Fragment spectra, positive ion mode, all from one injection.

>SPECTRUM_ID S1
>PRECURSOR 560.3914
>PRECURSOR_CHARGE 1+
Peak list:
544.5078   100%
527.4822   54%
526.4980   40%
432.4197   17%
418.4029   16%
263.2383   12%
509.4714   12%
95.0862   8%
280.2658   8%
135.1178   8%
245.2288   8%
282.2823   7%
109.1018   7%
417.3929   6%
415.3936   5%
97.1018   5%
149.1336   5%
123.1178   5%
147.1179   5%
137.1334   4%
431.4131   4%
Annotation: Fragments with one fitting formula: 135.1178 C10H15+, 109.1018 C8H13+, 97.1018 C7H13+, 95.0862 C7H11+. Retention time: 3327 s.

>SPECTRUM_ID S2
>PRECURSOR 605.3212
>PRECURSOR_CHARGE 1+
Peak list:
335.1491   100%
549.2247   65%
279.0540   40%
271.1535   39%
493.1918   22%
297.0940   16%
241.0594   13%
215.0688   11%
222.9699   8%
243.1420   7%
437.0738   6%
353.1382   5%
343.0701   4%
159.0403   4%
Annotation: The ion is C33H51O6P2+. This scan alone may not settle the call. Retention time: 3328 s.

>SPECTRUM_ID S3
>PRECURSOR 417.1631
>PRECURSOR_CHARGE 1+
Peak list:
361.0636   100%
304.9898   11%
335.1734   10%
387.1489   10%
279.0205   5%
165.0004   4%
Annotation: The ion is C19H31O6P2+. This scan alone may not settle the call. Some main peaks are unassigned, so the spectrum may be mixed. Retention time: 3340 s.

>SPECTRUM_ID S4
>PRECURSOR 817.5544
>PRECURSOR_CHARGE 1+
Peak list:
219.1760   100% <C15H23O+>
184.0748   27% <C9H12O4+•>
163.1130   14% <C11H15O+>
Annotation: C48H73N4O7+; most likely C48H69N3O7 as [M+NH4]+. No structure assigned. This ion alone may not settle the call. Confidence 0.76. Retention time: 3341 s.

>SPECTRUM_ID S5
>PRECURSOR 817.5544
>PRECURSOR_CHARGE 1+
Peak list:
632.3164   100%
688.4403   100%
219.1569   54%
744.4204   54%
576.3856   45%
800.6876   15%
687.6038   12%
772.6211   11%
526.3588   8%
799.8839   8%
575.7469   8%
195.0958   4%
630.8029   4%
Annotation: Best ion formula, uncertain: C48H73N4O7+. This ion alone may not settle the call. Retention time: 3342 s.

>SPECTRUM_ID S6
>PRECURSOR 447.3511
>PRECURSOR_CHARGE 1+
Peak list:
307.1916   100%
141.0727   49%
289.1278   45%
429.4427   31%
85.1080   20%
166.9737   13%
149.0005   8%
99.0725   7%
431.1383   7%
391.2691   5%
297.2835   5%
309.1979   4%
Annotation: Best ion formula, uncertain: C28H47O4+. Retention time: 3350 s.

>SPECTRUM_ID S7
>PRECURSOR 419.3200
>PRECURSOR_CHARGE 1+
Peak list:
149.0245   100% <C8H5O3+>
95.0863   54% <C7H11+>
117.0109   40%
109.1021   36% <C8H13+>
401.3803   35%
121.1021   25% <C9H13+>
383.3682   24%
123.1177   23% <C9H15+>
135.1179   20% <C10H15+>
97.1020   19% <C7H13+>
133.1023   17% <C10H13+>
149.1337   15% <C11H17+>
147.1179   14% <C11H15+>
161.1338   14% <C12H17+>
147.0212   13%
118.0139   13%
119.0863   13% <C9H11+>
111.1180   13% <C8H15+>
107.0866   12% <C8H11+>
137.1334   12% <C10H17+>
306.2793   11%
363.1046   11%
Annotation: Best ion formula, uncertain: C26H43O4+. Confidence 0.84. Retention time: 3351 s.

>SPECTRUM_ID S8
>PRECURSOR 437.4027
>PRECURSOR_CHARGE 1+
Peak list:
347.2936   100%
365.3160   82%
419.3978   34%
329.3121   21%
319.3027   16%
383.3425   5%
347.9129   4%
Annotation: Best ion formula, uncertain: C28H53O3+. This scan alone may not settle the call. Some main peaks are unassigned, so the spectrum may be mixed. Retention time: 3360 s.

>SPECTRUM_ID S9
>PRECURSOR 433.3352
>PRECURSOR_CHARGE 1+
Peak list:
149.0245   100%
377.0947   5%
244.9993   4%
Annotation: Candidate ion formulas, none certain: C27H45O4+ (score 0.11, explains 31%). Retention time: 3367 s.

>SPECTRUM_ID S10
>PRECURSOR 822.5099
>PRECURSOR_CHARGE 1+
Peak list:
822.5101   100% <C48H69N3NaO7+ precursor>
586.3300   30%
368.1613   21% <C18H23N3NaO4+>
386.1717   14% <C18H25N3NaO5+>
604.3412   14%
219.1761   13% <C15H23O+>
766.4470   7% <C44H61N3NaO7+ (loss of C4H8)>
164.0080   6% <C4H3N3NaO3+>
325.1548   6% <C17H22N2NaO3+>
382.1767   5% <C19H25N3NaO4+>
601.3536   5%
282.1489   3% <C16H21NNaO2+>
241.1584   3% <C15H22NaO+>
765.4386   3%
245.1533   3% <C14H22NaO2+>
370.1773   2% <C18H25N3NaO4+>
184.0750   2% <C10H11NNaO+>
270.1851   2% <C16H25NNaO+>
588.3448   2% <C33H47N3NaO5+>
548.2776   1% <C29H39N3NaO6+>
Annotation: C48H69N3NaO7+; most likely C48H69N3O7 as [M+Na]+. No structure assigned. Confidence 0.89. Retention time: 3370 s.
Candidates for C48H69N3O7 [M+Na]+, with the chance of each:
CC(C)(C)c1cc(Cn2c(=O)n(Cc3cc(C(C)(C)C)c(O)c(C(C)(C)C)c3)c(=O)n(Cc3cc(C(C)(C)C)c(O)c(C(C)(C)CO)c3)c2=O)cc(C(C)(C)C)c1O (in silico), p=0.07
CC(C)(C)c1cc(Cn2c(=O)n(Cc3cc(C(C)(C)C)c(O)c(C(C)(C)C)c3)c(=O)n(C(O)c3cc(C(C)(C)C)c(O)c(C(C)(C)C)c3)c2=O)cc(C(C)(C)C)c1O (in silico), p=0.04
CC(C)(C)c1cc(Cn2c(=O)n(Cc3cc(C(C)(C)C)c(O)c(C(C)(C)C)c3)c(=O)n(Cc3cc(C(C)(C)C)c(O)c(C(C)(C)C)c3O)c2=O)cc(C(C)(C)C)c1O (in silico), p=0.04
other, p=0.85

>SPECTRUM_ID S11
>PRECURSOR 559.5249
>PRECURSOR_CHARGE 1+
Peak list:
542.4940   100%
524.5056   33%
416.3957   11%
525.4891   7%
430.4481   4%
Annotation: Best ion formula, uncertain: C36H67N2O2+. This scan alone may not settle the call. Retention time: 3380 s.

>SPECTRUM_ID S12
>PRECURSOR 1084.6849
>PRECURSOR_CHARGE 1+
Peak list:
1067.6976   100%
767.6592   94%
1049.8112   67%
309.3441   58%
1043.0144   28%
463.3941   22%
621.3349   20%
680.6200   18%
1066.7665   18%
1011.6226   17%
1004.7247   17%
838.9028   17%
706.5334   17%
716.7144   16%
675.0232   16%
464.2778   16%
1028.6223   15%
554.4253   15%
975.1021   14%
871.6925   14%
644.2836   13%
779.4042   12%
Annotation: Neutral losses: C4H8 to 1028.6223, SO3 to 1004.7247. Retention time: 3384 s.

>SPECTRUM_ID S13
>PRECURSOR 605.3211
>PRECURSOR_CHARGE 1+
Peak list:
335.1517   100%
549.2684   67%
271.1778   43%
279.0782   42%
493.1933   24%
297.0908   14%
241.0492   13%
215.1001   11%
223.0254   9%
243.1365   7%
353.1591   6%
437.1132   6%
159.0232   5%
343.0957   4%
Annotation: The ion is C33H51O6P2+. This scan alone may not settle the call. Retention time: 3393 s.

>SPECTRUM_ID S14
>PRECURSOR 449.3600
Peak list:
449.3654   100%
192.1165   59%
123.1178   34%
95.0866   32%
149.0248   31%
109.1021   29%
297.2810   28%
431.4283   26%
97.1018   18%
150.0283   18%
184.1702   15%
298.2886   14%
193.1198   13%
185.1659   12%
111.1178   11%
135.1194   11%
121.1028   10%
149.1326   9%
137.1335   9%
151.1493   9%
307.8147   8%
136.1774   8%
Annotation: Fragments with one fitting formula: 151.1493 C11H19+, 137.1335 C10H17+, 123.1178 C9H15+, 121.1028 C9H13+, 111.1178 C8H15+, 109.1021 C8H13+, 97.1018 C7H13+, 95.0866 C7H11+. Retention time: 3393 s.

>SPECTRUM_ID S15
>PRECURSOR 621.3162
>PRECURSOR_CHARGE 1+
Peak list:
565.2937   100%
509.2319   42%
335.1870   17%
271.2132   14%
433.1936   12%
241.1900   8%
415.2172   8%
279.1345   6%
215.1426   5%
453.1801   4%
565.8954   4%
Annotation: The ion is C33H51O7P2+. This scan alone may not settle the call. Some main peaks are unassigned, so the spectrum may be mixed. Retention time: 3399 s.

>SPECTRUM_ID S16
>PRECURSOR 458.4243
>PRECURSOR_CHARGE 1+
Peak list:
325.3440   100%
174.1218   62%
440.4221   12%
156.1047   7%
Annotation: The ion is C27H56NO4+. This scan alone may not settle the call. Retention time: 3412 s.

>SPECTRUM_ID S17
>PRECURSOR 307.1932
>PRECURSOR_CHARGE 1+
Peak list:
149.0245   100% <C8H5O3+>
Annotation: C18H27O4+; most likely C18H26O4 as [M+H]+. No structure assigned. Likely class: Benzene and substituted derivatives. Confidence 0.99. Retention time: 3413 s.
Candidates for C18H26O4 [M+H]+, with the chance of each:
Dipentyl phthalate, CCCCCOC(=O)c1ccccc1C(=O)OCCCCC, p=0.30
Diisopentyl phthalate, CC(C)CCOC(=O)c1ccccc1C(=O)OCCC(C)C, p=0.04
1-O-butyl 2-O-hexyl benzene-1,2-dicarboxylate, CCCCCCOC(=O)c1ccccc1C(=O)OCCCC, p=0.03
other, p=0.63

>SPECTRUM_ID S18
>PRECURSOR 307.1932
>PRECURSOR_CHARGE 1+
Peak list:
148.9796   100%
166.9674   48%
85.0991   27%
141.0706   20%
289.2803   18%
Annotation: The ion is C18H27O4+. This scan alone may not settle the call. Some main peaks are unassigned, so the spectrum may be mixed. Retention time: 3413 s.

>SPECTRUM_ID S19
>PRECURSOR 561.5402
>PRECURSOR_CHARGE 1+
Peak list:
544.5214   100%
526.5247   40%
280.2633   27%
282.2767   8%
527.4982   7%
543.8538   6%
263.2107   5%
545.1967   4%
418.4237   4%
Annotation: Best ion formula, uncertain: C36H69N2O2+. This scan alone may not settle the call. Retention time: 3420 s.

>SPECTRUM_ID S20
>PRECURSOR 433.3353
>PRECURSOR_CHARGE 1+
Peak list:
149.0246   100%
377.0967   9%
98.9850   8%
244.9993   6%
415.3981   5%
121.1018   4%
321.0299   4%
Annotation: Candidate ion formulas, none certain: C27H45O4+ (score 0.57, explains 49%). Top candidate: [M+H]+ of C27H44O4. If C27H45O4+: fragments: 149.0246 C8H5O3+, 121.1018 C9H13+. Retention time: 3428 s.

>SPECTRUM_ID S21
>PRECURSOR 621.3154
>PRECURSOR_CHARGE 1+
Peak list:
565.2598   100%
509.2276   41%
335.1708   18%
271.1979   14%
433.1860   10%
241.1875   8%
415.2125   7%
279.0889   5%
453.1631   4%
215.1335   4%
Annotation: The ion is C33H51O7P2+. This scan alone may not settle the call. Retention time: 3460 s.

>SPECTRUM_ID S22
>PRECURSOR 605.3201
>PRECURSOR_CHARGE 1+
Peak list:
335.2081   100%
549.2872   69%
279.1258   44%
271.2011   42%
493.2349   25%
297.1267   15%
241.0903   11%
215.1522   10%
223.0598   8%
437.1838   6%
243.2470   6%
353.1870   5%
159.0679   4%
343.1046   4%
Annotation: The ion is C33H51O6P2+. This scan alone may not settle the call. Retention time: 3462 s.

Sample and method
Sample origin: Mus musculus
Mass spectrometer: LTQ Orbitrap Velos
Preparation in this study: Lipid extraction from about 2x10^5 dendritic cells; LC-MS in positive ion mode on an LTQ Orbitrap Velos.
Treatment: untreated
Time: 0 h
Method: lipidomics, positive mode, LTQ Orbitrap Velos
Material: dendritic cells
Dataset: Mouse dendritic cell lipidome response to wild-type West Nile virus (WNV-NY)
